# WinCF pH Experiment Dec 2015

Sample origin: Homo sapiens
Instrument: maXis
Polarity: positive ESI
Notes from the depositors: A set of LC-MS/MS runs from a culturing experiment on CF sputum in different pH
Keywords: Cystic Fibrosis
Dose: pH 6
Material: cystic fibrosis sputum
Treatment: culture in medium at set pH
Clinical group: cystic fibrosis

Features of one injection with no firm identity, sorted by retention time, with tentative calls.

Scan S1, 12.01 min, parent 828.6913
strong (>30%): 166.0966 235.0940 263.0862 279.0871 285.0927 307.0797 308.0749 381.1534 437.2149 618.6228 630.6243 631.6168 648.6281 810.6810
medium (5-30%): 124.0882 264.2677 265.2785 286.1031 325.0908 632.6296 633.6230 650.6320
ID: Best ion formula, uncertain: C48H94NO9+.

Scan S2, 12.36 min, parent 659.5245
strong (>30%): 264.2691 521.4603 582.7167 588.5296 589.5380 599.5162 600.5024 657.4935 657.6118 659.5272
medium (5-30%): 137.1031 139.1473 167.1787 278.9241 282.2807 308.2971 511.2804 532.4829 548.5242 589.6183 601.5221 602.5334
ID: Small ions: 167.1787 C12H23+, 139.1473 C10H19+.

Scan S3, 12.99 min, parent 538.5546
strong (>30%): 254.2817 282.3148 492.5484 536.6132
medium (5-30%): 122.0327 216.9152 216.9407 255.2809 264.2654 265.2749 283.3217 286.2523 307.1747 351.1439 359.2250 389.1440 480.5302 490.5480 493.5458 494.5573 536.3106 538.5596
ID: Neutral losses: CH2O2 to 492.5484.

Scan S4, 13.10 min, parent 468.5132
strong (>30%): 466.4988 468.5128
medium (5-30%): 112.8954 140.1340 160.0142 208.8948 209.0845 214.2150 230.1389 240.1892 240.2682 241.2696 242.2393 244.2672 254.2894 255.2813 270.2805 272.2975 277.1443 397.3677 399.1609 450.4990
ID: Formula candidates: C31H66NO+ 0.35.

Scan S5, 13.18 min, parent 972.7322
strong (>30%): 612.6082 [C42H78NO+] 630.6183 [C42H80NO2+] 631.6203 725.5496 [C42H77O9+]
medium (5-30%): 138.0545 [C7H8NO2+] 139.0865 163.9916 204.1213 [C9H18NO4+] 248.2381 [C17H30N+] 265.1609 265.2678 282.2794 [C18H36NO+] 325.0434 [C13H11NO9+•] 331.0562 428.7095 632.6287 [C42H82NO2+] 633.6245 683.7348 726.5588 [C42H78O9+•] 794.0377 838.6047 954.7314
ID: Probably Hex2Cer 42:2;O2, C54H101NO13, as [M+H]+. Estimated probability 0.75.

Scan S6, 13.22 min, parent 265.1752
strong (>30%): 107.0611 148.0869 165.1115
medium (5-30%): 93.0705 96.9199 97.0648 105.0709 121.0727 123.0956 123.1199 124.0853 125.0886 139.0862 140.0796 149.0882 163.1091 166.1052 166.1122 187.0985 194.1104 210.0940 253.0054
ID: Small ions: 93.0705 C7H9+.
